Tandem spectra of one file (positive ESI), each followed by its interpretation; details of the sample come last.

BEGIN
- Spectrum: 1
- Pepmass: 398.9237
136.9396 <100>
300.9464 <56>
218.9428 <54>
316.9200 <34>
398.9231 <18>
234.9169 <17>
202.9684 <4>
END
Likely inorganic or metal-containing ion. Retention time: 0.5 min.

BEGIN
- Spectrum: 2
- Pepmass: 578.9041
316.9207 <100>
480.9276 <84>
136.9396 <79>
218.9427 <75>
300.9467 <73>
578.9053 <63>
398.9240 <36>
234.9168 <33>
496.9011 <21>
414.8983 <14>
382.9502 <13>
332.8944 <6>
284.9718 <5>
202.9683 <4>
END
Likely inorganic or metal-containing ion. Retention time: 0.4 min.

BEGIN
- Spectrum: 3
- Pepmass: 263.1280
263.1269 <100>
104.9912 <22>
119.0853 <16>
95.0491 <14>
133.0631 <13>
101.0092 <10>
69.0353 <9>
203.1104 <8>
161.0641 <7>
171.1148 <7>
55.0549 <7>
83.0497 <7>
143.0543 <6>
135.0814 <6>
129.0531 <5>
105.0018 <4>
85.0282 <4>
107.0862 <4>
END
Ion formula C15H19O4+; adduct and structure open. A better scan would help confirm this. Retention time: 1.1 min.

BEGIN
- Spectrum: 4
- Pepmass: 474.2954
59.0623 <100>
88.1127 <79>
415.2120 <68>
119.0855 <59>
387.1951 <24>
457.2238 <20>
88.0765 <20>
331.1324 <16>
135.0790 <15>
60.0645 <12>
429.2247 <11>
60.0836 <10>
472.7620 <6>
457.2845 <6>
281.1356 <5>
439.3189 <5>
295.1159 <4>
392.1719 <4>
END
By mass alone: 119.0855 C9H11+, 88.1127 C5H14N+, 88.0765 C4H10NO+. Formula: undetermined. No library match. Retention time: 0.8 min.

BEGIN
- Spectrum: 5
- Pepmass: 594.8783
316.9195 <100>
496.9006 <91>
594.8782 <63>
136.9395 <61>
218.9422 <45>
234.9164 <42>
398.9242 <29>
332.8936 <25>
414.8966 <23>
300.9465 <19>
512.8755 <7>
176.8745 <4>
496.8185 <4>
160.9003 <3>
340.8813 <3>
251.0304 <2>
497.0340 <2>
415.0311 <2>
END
Likely inorganic or metal-containing ion. Retention time: 0.5 min.

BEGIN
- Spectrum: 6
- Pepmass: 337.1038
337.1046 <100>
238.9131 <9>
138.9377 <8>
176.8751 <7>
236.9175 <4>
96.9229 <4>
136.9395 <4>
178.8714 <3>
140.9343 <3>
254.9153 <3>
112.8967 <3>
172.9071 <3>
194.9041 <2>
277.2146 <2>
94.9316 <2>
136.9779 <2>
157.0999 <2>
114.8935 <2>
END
Best ion formula, uncertain: C18H18NaO5+. Another ion of the same compound would help confirm this. Retention time: 0.5 min.

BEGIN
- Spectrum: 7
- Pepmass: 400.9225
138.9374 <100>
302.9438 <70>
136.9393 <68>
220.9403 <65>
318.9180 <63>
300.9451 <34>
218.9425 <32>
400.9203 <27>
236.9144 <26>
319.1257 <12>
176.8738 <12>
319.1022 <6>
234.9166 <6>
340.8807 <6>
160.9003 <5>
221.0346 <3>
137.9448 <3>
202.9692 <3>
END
Likely inorganic or metal-containing ion. Retention time: 0.5 min.

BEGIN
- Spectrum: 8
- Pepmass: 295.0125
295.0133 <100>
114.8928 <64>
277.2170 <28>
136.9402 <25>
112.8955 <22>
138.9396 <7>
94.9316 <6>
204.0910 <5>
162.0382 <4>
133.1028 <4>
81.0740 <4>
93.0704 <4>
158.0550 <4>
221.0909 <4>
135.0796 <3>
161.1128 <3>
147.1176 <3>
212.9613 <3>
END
Likely inorganic or metal-containing ion. Retention time: 0.5 min.

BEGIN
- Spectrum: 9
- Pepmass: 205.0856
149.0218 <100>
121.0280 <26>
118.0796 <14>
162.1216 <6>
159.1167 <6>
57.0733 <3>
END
Likely Monobutyl phthalate, CCCCOC(=O)c1ccccc1C(=O)O or a close isomer (C12H14O4, [M+H-H2O]+). Class: Benzene and substituted derivatives. Retention time: 1.1 min.
Possible structures for C12H14O4 [M+H-H2O]+ (probability): Monobutyl phthalate, CCCCOC(=O)c1ccccc1C(=O)O 44% | other 56%
Peaks: m/z 149.0218 C8H5O3+ loss of C4H8 | m/z 121.0280 C7H5O2+ loss of C5H8O

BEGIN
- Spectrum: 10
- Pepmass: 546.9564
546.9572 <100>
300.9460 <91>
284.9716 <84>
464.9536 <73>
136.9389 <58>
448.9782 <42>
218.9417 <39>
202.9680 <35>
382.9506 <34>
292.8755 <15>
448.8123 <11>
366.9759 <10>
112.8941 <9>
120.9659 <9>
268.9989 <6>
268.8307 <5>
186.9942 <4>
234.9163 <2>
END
Likely inorganic or metal-containing ion. Retention time: 0.4 min.

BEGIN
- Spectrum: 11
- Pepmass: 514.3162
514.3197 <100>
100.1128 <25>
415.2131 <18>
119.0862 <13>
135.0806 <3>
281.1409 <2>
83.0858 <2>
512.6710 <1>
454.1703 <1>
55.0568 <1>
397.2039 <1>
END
By mass alone: 119.0862 C9H11+, 100.1128 C6H14N+, 83.0858 C6H11+. Formula candidates: C30H44NO6+ (score 0.15, explains 85%). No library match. Retention time: 0.6 min.

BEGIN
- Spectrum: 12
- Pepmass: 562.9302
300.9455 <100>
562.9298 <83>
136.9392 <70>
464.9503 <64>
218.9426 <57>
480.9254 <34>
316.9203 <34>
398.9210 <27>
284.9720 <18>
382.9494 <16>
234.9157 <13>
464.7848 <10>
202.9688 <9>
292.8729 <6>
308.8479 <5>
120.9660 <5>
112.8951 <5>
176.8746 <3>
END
Likely inorganic or metal-containing ion. Retention time: 0.5 min.

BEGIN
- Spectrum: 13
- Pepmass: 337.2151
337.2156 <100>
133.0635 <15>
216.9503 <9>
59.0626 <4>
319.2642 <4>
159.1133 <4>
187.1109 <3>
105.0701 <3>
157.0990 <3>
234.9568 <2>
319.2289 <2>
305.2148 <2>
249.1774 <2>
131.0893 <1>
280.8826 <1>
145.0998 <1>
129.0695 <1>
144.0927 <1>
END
Best ion formula, uncertain: C18H34KO3+. Another ion of the same compound would help confirm this. Retention time: 1.0 min.

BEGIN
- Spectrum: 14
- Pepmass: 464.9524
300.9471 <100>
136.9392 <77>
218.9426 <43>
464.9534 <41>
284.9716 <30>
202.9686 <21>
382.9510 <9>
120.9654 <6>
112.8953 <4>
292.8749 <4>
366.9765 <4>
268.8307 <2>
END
Likely inorganic or metal-containing ion. Retention time: 0.4 min.

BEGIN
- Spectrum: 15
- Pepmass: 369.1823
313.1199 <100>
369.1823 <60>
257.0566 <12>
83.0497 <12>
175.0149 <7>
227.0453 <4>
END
Best ion formula, uncertain: C21H25N2O4+. Retention time: 0.8 min.
Peaks: m/z 369.1823 C21H25N2O4+ (precursor) | m/z 313.1199 C17H17N2O4+ loss of C4H8 | m/z 257.0566 C13H9N2O4+ | m/z 227.0453 C12H7N2O3+ | m/z 83.0497 C5H7O+

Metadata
Source: Ovis aries
Study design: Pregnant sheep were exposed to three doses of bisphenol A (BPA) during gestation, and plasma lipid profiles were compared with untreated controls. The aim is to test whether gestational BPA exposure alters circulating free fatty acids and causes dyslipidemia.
Material: plasma
Dose: high
Treatment: gestational BPA
Project: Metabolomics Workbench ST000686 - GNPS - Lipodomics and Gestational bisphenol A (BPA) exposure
Tags: Metabolomics Workbench, ST000686, MS analysis
Repository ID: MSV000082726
